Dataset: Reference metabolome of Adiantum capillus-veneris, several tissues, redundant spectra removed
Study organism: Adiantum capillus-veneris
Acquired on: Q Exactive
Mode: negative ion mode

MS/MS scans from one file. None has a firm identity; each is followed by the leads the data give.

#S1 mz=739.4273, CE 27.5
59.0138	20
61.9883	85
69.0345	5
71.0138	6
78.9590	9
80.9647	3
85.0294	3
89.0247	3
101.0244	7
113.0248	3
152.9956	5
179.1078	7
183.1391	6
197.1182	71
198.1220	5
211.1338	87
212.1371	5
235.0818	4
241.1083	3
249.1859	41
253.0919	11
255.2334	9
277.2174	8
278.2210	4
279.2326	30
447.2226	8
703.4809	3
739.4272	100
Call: Low-mass fragments fit 101.0244 C4H5O3-, 71.0138 C3H3O2-, 69.0345 C4H5O-, 59.0138 C2H3O2-.

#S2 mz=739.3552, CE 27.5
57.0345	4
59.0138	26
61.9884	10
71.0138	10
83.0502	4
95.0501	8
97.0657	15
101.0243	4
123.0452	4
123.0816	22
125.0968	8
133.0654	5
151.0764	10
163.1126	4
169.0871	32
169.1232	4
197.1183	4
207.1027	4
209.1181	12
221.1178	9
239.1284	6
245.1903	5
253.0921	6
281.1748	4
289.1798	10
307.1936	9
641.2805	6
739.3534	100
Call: Best ion formula, uncertain: C37H55O15-. Confidence 0.67.
Annotated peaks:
- m/z 57.0345 C3H5O-
- m/z 59.0138 C2H3O2-
- m/z 71.0138 C3H3O2-
- m/z 83.0502 C5H7O-
- m/z 95.0501 C6H7O-
- m/z 97.0657 C6H9O-
- m/z 101.0243 C4H5O3-
- m/z 123.0452 C7H7O2-
- m/z 123.0816 C8H11O-
- m/z 125.0968 C8H13O-
- m/z 133.0654 C9H9O-
- m/z 151.0764 C9H11O2-
- m/z 163.1126 C11H15O-
- m/z 169.0871 C9H13O3-
- m/z 169.1232 C10H17O2-
- m/z 197.1183 C11H17O3-
- m/z 207.1027 C12H15O3-
- m/z 209.1181 C12H17O3-
- m/z 739.3534 C37H55O15- precursor

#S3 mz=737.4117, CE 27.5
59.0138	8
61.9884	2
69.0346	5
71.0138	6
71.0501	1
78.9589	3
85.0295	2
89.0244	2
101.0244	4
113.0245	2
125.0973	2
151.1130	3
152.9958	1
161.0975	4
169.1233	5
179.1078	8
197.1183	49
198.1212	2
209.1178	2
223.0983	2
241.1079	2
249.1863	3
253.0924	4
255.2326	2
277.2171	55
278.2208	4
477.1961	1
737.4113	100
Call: Ion C39H61O13-, likely [M-H]- of C39H62O13; structure open. Confidence 0.77.
Annotated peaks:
- m/z 59.0138 C2H3O2-
- m/z 69.0346 C4H5O-
- m/z 71.0138 C3H3O2-
- m/z 89.0244 C3H5O3-
- m/z 101.0244 C4H5O3-
- m/z 151.1130 C10H15O-
- m/z 161.0975 C11H13O-
- m/z 169.1233 C10H17O2-
- m/z 179.1078 C11H15O2-
- m/z 197.1183 C11H17O3-
- m/z 241.1079 C12H17O5-
- m/z 249.1863 C16H25O2-
- m/z 277.2171 C18H29O2-
- m/z 737.4113 C39H61O13- precursor

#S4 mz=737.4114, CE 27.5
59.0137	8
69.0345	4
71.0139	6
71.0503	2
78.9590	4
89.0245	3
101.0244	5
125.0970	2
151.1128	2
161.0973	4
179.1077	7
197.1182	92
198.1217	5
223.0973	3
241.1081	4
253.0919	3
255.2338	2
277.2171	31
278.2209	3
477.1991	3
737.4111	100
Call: Ion C39H61O13-, likely [M-H]- of C39H62O13; structure open. Confidence 0.77.
Annotated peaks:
- m/z 59.0137 C2H3O2-
- m/z 69.0345 C4H5O-
- m/z 71.0139 C3H3O2-
- m/z 101.0244 C4H5O3-
- m/z 179.1077 C11H15O2-
- m/z 197.1182 C11H17O3-
- m/z 241.1081 C12H17O5-
- m/z 277.2171 C18H29O2-
- m/z 737.4111 C39H61O13- precursor

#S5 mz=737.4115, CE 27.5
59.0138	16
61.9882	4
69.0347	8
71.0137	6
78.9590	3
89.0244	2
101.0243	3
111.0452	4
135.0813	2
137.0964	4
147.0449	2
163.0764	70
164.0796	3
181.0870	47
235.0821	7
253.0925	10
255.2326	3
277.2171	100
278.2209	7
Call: Low-mass fragments fit 71.0137 C3H3O2-, 69.0347 C4H5O-, 59.0138 C2H3O2-.

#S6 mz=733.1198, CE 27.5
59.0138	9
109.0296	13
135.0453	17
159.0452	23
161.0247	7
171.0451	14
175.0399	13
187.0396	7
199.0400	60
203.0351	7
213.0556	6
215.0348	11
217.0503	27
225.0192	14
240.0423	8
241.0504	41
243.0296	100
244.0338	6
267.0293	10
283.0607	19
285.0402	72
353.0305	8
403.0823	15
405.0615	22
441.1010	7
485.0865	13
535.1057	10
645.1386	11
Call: [M-H]- of C39H26O15; a weak lead is Phellinstatin, O=c1cc(O)cc(C2c3c(cc(C=Cc4cc(O)c(O)cc4-c4c(O)cc(C=Cc5ccc(O)c(O)c5)oc4=O)oc3=O)OC2c2ccc(O)c(O)c2)o1 or something close to it. Class: Phenols. Confidence 0.50.
Annotated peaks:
- m/z 59.0138 C2H3O2-
- m/z 109.0296 C6H5O2-
- m/z 135.0453 C8H7O2-
- m/z 159.0452 C10H7O2-
- m/z 161.0247 C9H5O3-
- m/z 171.0451 C11H7O2-
- m/z 175.0399 C10H7O3-
- m/z 187.0396 C11H7O3-
- m/z 199.0400 C12H7O3-
- m/z 203.0351 C11H7O4-
- m/z 213.0556 C13H9O3-
- m/z 215.0348 C12H7O4-
- m/z 217.0503 C12H9O4-
- m/z 241.0504 C14H9O4-
- m/z 243.0296 C13H7O5-
- m/z 285.0402 C15H9O6-
- m/z 403.0823 C23H15O7-
- m/z 405.0615 C22H13O8-
- m/z 535.1057 C31H19O9-
Structure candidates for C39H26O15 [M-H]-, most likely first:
- Phellinstatin, O=c1cc(O)cc(C2c3c(cc(C=Cc4cc(O)c(O)cc4-c4c(O)cc(C=Cc5ccc(O)c(O)c5)oc4=O)oc3=O)OC2c2ccc(O)c(O)c2)o1 35%
- none of these 65%

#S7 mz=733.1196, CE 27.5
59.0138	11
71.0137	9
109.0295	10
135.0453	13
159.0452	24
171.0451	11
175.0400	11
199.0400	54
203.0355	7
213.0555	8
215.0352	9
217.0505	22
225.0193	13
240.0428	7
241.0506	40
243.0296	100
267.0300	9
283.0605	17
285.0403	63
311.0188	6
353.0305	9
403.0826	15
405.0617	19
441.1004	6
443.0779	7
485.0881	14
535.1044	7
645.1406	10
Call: [M-H]- of C39H26O15; a weak lead is Phellinstatin, O=c1cc(O)cc(C2c3c(cc(C=Cc4cc(O)c(O)cc4-c4c(O)cc(C=Cc5ccc(O)c(O)c5)oc4=O)oc3=O)OC2c2ccc(O)c(O)c2)o1 or something close to it. Confidence 0.50.
Annotated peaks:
- m/z 59.0138 C2H3O2-
- m/z 71.0137 C3H3O2-
- m/z 109.0295 C6H5O2-
- m/z 135.0453 C8H7O2-
- m/z 159.0452 C10H7O2-
- m/z 171.0451 C11H7O2-
- m/z 175.0400 C10H7O3-
- m/z 199.0400 C12H7O3-
- m/z 203.0355 C11H7O4-
- m/z 213.0555 C13H9O3-
- m/z 215.0352 C12H7O4-
- m/z 217.0505 C12H9O4-
- m/z 241.0506 C14H9O4-
- m/z 243.0296 C13H7O5-
- m/z 285.0403 C15H9O6-
- m/z 403.0826 C23H15O7-
- m/z 405.0617 C22H13O8-
- m/z 441.1004 C26H17O7-
- m/z 443.0779 C25H15O8-
- m/z 485.0881 C27H17O9-
- m/z 535.1044 C31H19O9-
- m/z 645.1406 C37H25O11-
Structure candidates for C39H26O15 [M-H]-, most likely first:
- Phellinstatin, O=c1cc(O)cc(C2c3c(cc(C=Cc4cc(O)c(O)cc4-c4c(O)cc(C=Cc5ccc(O)c(O)c5)oc4=O)oc3=O)OC2c2ccc(O)c(O)c2)o1 35%
- none of these 65%

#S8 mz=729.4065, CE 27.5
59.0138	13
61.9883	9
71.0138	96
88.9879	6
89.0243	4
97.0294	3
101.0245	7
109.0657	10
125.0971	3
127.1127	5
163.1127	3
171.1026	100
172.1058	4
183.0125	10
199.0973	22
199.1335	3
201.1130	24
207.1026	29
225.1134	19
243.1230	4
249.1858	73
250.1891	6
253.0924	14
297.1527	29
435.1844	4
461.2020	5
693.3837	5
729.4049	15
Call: Ion C37H61O14-, likely [M-H]- of C37H62O14; structure open. Confidence 0.76.
Annotated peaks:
- m/z 59.0138 C2H3O2-
- m/z 71.0138 C3H3O2-
- m/z 88.9879 C2HO4-
- m/z 101.0245 C4H5O3-
- m/z 109.0657 C7H9O-
- m/z 127.1127 C8H15O-
- m/z 171.1026 C9H15O3-
- m/z 199.0973 C10H15O4-
- m/z 201.1130 C10H17O4-
- m/z 207.1026 C12H15O3-
- m/z 225.1134 C12H17O4-
- m/z 249.1858 C16H25O2-
- m/z 729.4049 C37H61O14- precursor

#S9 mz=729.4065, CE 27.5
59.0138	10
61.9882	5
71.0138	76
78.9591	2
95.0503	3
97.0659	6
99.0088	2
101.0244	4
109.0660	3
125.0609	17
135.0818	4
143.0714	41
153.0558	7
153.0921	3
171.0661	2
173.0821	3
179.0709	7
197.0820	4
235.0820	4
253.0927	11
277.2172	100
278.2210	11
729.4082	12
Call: Low-mass fragments fit 153.0558 C8H9O3-, 143.0714 C7H11O3-, 125.0609 C7H9O2-, 97.0659 C6H9O-, 71.0138 C3H3O2-, 59.0138 C2H3O2-.

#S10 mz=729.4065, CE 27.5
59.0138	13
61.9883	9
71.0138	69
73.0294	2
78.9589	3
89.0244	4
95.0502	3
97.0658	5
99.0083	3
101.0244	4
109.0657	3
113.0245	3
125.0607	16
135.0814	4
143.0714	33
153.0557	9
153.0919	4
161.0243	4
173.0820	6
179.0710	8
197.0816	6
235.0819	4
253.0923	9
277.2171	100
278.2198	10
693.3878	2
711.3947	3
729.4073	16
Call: Low-mass fragments fit 153.0557 C8H9O3-, 143.0714 C7H11O3-, 125.0607 C7H9O2-, 97.0658 C6H9O-, 71.0138 C3H3O2-, 59.0138 C2H3O2-.

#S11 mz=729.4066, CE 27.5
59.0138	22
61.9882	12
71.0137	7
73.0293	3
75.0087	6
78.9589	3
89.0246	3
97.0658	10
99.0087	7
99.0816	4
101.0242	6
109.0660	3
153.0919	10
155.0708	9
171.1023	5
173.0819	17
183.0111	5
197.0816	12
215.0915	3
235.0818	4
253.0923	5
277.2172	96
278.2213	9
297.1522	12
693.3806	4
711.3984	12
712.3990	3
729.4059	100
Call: Best ion formula, uncertain: C37H61O14-. Confidence 0.59.
Annotated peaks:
- m/z 59.0138 C2H3O2-
- m/z 71.0137 C3H3O2-
- m/z 75.0087 C2H3O3-
- m/z 97.0658 C6H9O-
- m/z 99.0087 C4H3O3-
- m/z 101.0242 C4H5O3-
- m/z 153.0919 C9H13O2-
- m/z 155.0708 C8H11O3-
- m/z 171.1023 C9H15O3-
- m/z 173.0819 C8H13O4-
- m/z 197.0816 C10H13O4-
- m/z 277.2172 C18H29O2-
- m/z 711.3984 C37H59O13-
- m/z 729.4059 C37H61O14- precursor

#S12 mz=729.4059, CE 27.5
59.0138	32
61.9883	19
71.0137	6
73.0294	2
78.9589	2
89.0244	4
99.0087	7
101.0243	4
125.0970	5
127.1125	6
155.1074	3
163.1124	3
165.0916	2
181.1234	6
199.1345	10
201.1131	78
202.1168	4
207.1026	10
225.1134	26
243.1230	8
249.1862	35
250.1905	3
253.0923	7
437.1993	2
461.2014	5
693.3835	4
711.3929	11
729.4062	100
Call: Low-mass fragments fit 125.0970 C8H13O-, 99.0087 C4H3O3-, 89.0244 C3H5O3-, 71.0137 C3H3O2-, 59.0138 C2H3O2-.

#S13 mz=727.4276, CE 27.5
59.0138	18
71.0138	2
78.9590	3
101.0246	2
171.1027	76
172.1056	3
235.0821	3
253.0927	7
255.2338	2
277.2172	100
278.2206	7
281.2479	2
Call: Low-mass fragments fit 171.1027 C9H15O3-, 59.0138 C2H3O2-.

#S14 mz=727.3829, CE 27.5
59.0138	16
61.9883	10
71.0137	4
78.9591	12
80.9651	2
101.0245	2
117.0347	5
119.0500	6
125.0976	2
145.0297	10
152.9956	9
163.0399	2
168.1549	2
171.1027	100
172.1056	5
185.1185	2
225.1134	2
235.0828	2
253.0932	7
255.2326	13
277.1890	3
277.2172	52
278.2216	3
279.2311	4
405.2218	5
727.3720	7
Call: Low-mass fragments fit 171.1027 C9H15O3-, 119.0500 C8H7O-, 59.0138 C2H3O2-.

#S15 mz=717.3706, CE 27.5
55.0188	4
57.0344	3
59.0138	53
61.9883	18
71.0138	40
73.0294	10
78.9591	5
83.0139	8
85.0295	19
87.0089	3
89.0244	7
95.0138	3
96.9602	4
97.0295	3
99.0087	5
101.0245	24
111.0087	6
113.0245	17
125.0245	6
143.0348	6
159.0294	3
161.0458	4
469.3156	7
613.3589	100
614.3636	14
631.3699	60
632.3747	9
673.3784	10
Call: Best ion formula, uncertain: C35H57O15-. Confidence 0.76.
Annotated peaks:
- m/z 59.0138 C2H3O2-
- m/z 71.0138 C3H3O2-
- m/z 73.0294 C3H5O2-
- m/z 83.0139 C4H3O2-
- m/z 85.0295 C4H5O2-
- m/z 89.0244 C3H5O3-
- m/z 99.0087 C4H3O3-
- m/z 101.0245 C4H5O3-
- m/z 111.0087 C5H3O3-
- m/z 113.0245 C5H5O3-
- m/z 125.0245 C6H5O3-
- m/z 143.0348 C6H7O4-
- m/z 161.0458 C6H9O5-
- m/z 613.3589 C32H53O11-
- m/z 631.3699 C32H55O12-

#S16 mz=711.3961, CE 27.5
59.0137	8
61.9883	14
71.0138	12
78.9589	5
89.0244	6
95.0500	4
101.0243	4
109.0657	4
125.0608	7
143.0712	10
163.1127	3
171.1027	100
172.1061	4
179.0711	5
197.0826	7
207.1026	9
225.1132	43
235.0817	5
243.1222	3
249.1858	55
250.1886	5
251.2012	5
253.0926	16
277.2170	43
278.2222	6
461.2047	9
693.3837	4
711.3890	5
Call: Low-mass fragments fit 171.1027 C9H15O3-, 125.0608 C7H9O2-, 89.0244 C3H5O3-, 71.0138 C3H3O2-, 59.0137 C2H3O2-.

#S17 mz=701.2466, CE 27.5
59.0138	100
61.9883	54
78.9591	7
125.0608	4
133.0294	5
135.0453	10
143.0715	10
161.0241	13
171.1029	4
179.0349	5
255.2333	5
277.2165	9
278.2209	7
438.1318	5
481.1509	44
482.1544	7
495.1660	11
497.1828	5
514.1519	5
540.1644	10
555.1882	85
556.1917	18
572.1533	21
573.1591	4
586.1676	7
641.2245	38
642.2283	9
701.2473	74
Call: Low-mass fragments fit 143.0715 C7H11O3-, 59.0138 C2H3O2-.

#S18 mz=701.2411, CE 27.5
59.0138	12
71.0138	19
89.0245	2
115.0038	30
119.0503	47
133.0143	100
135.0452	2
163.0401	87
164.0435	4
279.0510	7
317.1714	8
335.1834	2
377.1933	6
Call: Low-mass fragments fit 115.0038 C4H3O4-, 71.0138 C3H3O2-, 59.0138 C2H3O2-.

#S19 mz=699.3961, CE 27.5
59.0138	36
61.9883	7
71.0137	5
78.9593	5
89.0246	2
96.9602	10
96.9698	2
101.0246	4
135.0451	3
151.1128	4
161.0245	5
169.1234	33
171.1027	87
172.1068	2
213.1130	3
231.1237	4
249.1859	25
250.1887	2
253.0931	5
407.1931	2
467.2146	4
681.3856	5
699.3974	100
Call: Low-mass fragments fit 171.1027 C9H15O3-, 169.1234 C10H17O2-, 71.0137 C3H3O2-, 59.0138 C2H3O2-.
